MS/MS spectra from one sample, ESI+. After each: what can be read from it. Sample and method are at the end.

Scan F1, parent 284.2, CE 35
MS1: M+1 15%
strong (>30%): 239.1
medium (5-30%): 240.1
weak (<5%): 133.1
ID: Tentative composition C12H30NO6+. The call may need more than this one scan. RT = 24.9 min

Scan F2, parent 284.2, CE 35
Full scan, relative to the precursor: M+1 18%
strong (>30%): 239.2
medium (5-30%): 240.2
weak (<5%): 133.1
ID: Tentative composition C12H30NO6+. The call may need more than this one scan. RT = 24.8 min

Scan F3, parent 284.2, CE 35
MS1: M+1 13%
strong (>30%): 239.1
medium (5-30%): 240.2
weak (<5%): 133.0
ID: Tentative composition C12H30NO6+. The call may need more than this one scan. RT = 24.8 min

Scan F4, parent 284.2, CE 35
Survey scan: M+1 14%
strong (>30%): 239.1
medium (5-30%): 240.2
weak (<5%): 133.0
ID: Tentative composition C12H30NO6+. The call may need more than this one scan. RT = 25.1 min

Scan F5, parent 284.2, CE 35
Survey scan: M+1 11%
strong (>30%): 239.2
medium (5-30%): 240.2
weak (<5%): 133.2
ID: Tentative composition C12H30NO6+. The call may need more than this one scan. RT = 25.1 min

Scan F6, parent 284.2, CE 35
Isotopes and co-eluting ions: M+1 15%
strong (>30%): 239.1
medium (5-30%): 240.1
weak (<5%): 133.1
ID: Tentative composition C12H30NO6+. The call may need more than this one scan. RT = 25.0 min

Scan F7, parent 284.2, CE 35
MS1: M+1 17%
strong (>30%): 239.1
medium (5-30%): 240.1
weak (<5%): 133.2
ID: Tentative composition C12H30NO6+. The call may need more than this one scan. RT = 25.0 min

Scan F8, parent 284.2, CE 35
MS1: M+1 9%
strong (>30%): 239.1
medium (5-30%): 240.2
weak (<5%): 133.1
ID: Tentative composition C12H30NO6+. The call may need more than this one scan. RT = 24.9 min

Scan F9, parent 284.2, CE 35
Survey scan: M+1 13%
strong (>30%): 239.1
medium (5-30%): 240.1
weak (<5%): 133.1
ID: Tentative composition C12H30NO6+. The call may need more than this one scan. RT = 25.1 min

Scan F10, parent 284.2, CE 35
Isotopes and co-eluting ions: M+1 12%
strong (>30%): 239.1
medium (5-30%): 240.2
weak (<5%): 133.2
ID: Tentative composition C12H30NO6+. The call may need more than this one scan. RT = 25.0 min

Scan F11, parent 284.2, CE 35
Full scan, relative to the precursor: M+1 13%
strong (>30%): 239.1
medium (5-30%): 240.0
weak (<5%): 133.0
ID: Tentative composition C12H30NO6+. The call may need more than this one scan. RT = 24.9 min

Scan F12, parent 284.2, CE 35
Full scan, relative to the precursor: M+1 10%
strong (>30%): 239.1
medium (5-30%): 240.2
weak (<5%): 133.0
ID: Tentative composition C12H30NO6+. The call may need more than this one scan. RT = 24.7 min

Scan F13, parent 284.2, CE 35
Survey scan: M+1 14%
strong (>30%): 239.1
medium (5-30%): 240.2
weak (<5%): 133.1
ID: Tentative composition C12H30NO6+. The call may need more than this one scan. RT = 24.8 min

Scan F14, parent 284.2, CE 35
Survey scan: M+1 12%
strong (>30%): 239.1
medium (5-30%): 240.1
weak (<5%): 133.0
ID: Tentative composition C12H30NO6+. The call may need more than this one scan. RT = 24.8 min

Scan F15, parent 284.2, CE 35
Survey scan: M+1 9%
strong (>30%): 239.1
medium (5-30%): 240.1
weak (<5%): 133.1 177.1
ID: Tentative composition C12H30NO6+. The call may need more than this one scan. RT = 25.2 min

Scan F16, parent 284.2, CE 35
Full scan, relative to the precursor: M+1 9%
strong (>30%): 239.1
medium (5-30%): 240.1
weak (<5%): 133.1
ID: Tentative composition C12H30NO6+. The call may need more than this one scan. RT = 24.9 min

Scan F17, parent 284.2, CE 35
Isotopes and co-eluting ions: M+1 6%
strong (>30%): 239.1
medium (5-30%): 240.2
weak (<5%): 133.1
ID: Tentative composition C12H30NO6+. The call may need more than this one scan. RT = 25.2 min

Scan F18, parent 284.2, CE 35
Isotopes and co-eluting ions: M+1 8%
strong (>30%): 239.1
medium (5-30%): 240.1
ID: Tentative composition C12H30NO6+. The call may need more than this one scan. RT = 25.2 min

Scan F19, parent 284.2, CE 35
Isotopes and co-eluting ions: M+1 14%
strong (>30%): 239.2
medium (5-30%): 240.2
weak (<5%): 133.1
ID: Tentative composition C12H30NO6+. The call may need more than this one scan. RT = 25.0 min

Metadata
Acquired on: LTQ-FT (Thermo Fisher Scientific)
Sample metadata: blank injection
Project: Lotus japonicus flower metabolite analysis
